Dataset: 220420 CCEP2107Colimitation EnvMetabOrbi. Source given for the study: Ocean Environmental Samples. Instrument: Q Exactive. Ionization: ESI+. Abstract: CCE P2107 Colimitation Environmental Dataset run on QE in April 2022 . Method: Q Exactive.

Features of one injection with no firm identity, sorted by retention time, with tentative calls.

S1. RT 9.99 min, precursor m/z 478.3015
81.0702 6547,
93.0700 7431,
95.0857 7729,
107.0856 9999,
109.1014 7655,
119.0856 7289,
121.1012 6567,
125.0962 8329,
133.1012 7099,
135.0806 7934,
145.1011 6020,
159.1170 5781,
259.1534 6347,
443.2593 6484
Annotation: Fragment formulas: 135.0806 C9H11O+, 125.0962 C8H13O+, 109.1014 C8H13+, 107.0856 C8H11+, 95.0857 C7H11+, 93.0700 C7H9+. Ion C23H44NO9+, likely [M+NH4]+ of C23H40O9; structure open.

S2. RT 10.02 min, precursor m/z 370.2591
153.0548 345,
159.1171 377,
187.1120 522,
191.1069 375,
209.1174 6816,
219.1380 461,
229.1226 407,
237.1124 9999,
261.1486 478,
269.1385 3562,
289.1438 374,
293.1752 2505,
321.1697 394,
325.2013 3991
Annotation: Precursor loses C2H7N to 325.2013. Best ion formula, uncertain: C20H36NO5+.

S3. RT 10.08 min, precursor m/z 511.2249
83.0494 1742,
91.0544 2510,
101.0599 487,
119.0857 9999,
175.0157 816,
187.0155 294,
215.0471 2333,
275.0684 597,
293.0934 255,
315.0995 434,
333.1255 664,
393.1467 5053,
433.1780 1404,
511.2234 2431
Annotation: Precursor loses C6H6 to 433.1780. Fragment formulas: 393.1467 C20H26O6P+, 215.0471 C9H12O4P+, 119.0857 C9H11+, 91.0544 C7H7+. Best ion formula, uncertain: C29H36O6P+.
Ranked candidates for C29H35O6P [M+H]+: CC(C)(c1ccccc1)c1ccc(OP2(=O)OCC(CO)(CO)CO2)c(C(C)(C)c2ccccc2)c1 (in silico) 0.10; other 0.90

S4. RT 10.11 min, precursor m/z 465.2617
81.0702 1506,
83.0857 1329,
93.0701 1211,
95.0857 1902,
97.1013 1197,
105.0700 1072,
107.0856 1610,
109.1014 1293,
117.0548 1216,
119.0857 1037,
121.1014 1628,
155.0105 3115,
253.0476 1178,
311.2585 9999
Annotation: Assigned ions: 311.2585 C19H35O3+, 155.0105 C3H8O5P+. Best ion formula, uncertain: C22H42O8P+.

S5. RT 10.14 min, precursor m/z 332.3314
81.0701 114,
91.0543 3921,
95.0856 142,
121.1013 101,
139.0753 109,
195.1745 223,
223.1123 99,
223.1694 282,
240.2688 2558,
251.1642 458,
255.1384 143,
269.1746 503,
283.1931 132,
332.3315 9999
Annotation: [M]+ of C23H42N: Benzyl-dimethyl-tetradecylammonium, CCCCCCCCCCCCCC[N+](C)(C)Cc1ccccc1, or an isomer much like it. A better scan would help confirm this.
Ranked candidates for C23H42N [M]+: Benzyl-dimethyl-tetradecylammonium, CCCCCCCCCCCCCC[N+](C)(C)Cc1ccccc1 0.93; other 0.07

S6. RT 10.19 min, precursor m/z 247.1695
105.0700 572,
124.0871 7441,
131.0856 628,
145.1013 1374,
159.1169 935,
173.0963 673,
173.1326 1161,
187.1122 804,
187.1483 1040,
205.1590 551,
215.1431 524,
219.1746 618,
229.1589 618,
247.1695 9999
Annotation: Precursor loses C2H4O2 to 187.1483. Fragment formulas: 187.1483 C14H19+, 173.1326 C13H17+, 159.1169 C12H15+, 145.1013 C11H13+. Ion formula C16H23O2+; adduct and structure open.

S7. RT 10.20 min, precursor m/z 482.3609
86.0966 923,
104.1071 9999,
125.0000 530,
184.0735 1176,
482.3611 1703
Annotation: Probably LPC O-16:0, C24H52NO6P, as [M+H]+.

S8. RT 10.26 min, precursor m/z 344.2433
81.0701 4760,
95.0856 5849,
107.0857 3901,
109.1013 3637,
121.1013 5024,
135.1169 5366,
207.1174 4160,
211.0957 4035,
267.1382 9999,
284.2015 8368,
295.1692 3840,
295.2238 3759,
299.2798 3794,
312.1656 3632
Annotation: Fragment formulas: 135.1169 C10H15+, 121.1013 C9H13+, 95.0856 C7H11+, 81.0701 C6H9+. Best ion formula, uncertain: C18H34NO5+.
